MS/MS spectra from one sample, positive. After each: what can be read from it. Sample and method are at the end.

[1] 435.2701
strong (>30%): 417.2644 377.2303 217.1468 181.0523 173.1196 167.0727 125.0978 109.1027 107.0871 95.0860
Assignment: Ion formula probably C20H39N2O8+. This ion alone may not settle the call. (p = 0.66). RT = 215 s.
Assigned peaks: m/z 217.1468 C14H19NO+•; m/z 181.0523 C12H7NO+•; m/z 173.1196 C12H15N+•; m/z 167.0727 C12H9N+•; m/z 95.0860 C7H11+

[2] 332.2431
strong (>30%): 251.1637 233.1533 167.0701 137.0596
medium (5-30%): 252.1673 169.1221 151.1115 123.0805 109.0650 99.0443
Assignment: Likely formula C17H30O5 ([M+NH4]+, ion C17H34NO5+). (p = 0.78). RT = 215 s.
Assigned peaks: m/z 251.1637 C15H23O3+ (loss of C2H11NO2); m/z 233.1533 C15H21O2+ (loss of C2H13NO3); m/z 169.1221 C10H17O2+; m/z 167.0701 C9H11O3+; m/z 151.1115 C10H15O+; m/z 137.0596 C8H9O2+; m/z 109.0650 C7H9O+; m/z 99.0443 C5H7O2+

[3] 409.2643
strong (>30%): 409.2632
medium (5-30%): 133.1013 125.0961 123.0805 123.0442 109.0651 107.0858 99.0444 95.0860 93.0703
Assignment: Low-mass fragments fit 123.0442 C7H7O2+, 109.0651 C7H9O+, 107.0858 C8H11+, 99.0444 C5H7O2+, 95.0860 C7H11+, 93.0703 C7H9+. Formula: undetermined. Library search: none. RT = 209 s

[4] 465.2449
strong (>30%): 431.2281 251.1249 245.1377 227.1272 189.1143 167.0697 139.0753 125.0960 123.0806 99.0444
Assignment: Low-mass fragments fit 99.0444 C5H7O2+. Candidate ion formulas, none certain: C20H37N2O10+, score 0.10. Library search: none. RT = 210 s

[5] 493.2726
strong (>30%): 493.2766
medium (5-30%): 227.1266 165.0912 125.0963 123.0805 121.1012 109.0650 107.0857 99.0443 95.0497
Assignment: Low-mass fragments fit 109.0650 C7H9O+, 107.0857 C8H11+, 99.0443 C5H7O2+, 95.0497 C6H7O+. Formula: undetermined. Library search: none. RT = 210 s

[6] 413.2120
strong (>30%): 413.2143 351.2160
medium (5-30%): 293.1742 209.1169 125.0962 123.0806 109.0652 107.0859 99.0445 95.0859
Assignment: Low-mass fragments fit 109.0652 C7H9O+, 107.0859 C8H11+, 99.0445 C5H7O2+, 95.0859 C7H11+. Formula: undetermined. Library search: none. RT = 214 s

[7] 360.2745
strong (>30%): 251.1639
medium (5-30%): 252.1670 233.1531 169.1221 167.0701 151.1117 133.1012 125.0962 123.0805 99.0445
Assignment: Ion formula probably C19H38NO5+. The call may need more than this one scan. (p = 0.60). RT = 212 s.
Assigned peaks: m/z 169.1221 C10H17O2+; m/z 167.0701 C9H11O3+; m/z 151.1117 C10H15O+; m/z 99.0445 C5H7O2+

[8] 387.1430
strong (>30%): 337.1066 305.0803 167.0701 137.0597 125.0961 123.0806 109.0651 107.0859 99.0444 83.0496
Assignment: Ion formula probably C21H23O7+. A better scan would help confirm this. (p = 0.71). RT = 209 s.
Assigned peaks: m/z 337.1066 C20H17O5+ (loss of CH6O2); m/z 305.0803 C19H13O4+ (loss of C2H10O3); m/z 167.0701 C9H11O3+; m/z 137.0597 C8H9O2+; m/z 109.0651 C7H9O+; m/z 107.0859 C8H11+; m/z 99.0444 C5H7O2+; m/z 83.0496 C5H7O+
Chance of each structure for C21H22O7 [M+H]+: COc1cc(C2Oc3c(OC)cc(C=CC=O)cc3C2CO)cc(OC)c1O: 13%; COc1cc(CC2C(=O)OCC2Cc2ccc3c(c2)OCO3)cc(OC)c1O: 3%; other: 84%

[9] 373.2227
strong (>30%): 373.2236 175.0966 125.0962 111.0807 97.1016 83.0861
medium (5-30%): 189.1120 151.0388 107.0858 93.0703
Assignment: Ion formula probably C19H33O7+. A better scan would help confirm this. (p = 0.83). RT = 214 s.
Assigned peaks: m/z 373.2236 C19H33O7+ precursor; m/z 189.1120 C9H17O4+; m/z 175.0966 C8H15O4+; m/z 151.0388 C8H7O3+; m/z 111.0807 C7H11O+; m/z 107.0858 C8H11+; m/z 97.1016 C7H13+; m/z 93.0703 C7H9+; m/z 83.0861 C6H11+

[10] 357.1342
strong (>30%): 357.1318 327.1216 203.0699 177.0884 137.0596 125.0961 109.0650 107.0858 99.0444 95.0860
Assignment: Low-mass fragments fit 109.0650 C7H9O+, 107.0858 C8H11+, 99.0444 C5H7O2+, 95.0860 C7H11+. Formula: undetermined. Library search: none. RT = 213 s

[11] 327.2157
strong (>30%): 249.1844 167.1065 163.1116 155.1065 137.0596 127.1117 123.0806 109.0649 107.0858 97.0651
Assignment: Likely formula C18H30O5 ([M+H]+, ion C18H31O5+). (p = 0.83). RT = 213 s.
Assigned peaks: m/z 249.1844 C16H25O2+ (loss of C2H6O3); m/z 167.1065 C10H15O2+; m/z 163.1116 C11H15O+; m/z 155.1065 C9H15O2+; m/z 137.0596 C8H9O2+; m/z 127.1117 C8H15O+; m/z 109.0649 C7H9O+; m/z 107.0858 C8H11+; m/z 97.0651 C6H9O+

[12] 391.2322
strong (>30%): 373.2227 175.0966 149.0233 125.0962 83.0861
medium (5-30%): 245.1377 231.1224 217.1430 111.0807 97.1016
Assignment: Ion formula probably C19H35O8+. RT = 215 s.
Assigned peaks: m/z 373.2227 C19H33O7+ (loss of H2O); m/z 245.1377 C12H21O5+; m/z 231.1224 C11H19O5+; m/z 217.1430 C11H21O4+; m/z 175.0966 C8H15O4+; m/z 149.0233 C8H5O3+; m/z 111.0807 C7H11O+; m/z 97.1016 C7H13+; m/z 83.0861 C6H11+

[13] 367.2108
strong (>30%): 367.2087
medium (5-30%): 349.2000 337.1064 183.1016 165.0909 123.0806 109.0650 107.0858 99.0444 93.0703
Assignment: Neutral losses: H2O to 349.2000. Low-mass fragments fit 109.0650 C7H9O+, 107.0858 C8H11+, 99.0444 C5H7O2+, 93.0703 C7H9+. Formula: undetermined. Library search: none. RT = 212 s

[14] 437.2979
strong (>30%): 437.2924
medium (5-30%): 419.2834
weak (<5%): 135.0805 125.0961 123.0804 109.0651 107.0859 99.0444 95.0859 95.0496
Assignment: Low-mass fragments fit 109.0651 C7H9O+, 107.0859 C8H11+, 99.0444 C5H7O2+, 95.0859 C7H11+, 95.0496 C6H7O+. Formula: undetermined. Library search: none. RT = 209 s

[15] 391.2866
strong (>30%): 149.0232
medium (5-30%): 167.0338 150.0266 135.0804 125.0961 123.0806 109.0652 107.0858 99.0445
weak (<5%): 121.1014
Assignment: Low-mass fragments fit 109.0652 C7H9O+, 107.0858 C8H11+, 99.0445 C5H7O2+. Candidate ion formulas, none certain: C21H43O4S+, score 0.27. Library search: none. RT = 211 s

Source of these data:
Listed for the study as a whole: Homo sapiens, environmental samples
Acquired on: Orbitrap (Q-Exactive)
Study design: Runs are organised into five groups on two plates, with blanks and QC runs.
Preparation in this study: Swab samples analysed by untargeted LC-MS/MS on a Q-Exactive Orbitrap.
Material: swab
